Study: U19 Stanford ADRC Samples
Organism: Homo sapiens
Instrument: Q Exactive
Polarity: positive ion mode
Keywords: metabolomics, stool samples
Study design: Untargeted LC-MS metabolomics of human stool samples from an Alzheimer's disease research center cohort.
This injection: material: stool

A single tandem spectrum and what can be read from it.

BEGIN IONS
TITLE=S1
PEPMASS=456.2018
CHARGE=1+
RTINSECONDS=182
70.0655 100 C4H8N+
86.0966 15 C5H12N+
89.0597 7
91.8909 8
97.0648 5 C6H9O+
116.0709 7 C5H10NO2+
120.0811 4 C8H10N+
123.0808 5 C8H11O+
126.0919 4 C7H12NO+
153.0550 11 C8H9O3+
168.1023 8 C9H14NO2+
180.1022 10 C10H14NO2+
195.0657 17 C10H11O4+
229.1550 4
END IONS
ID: Ion formula probably C25H30NO7+.
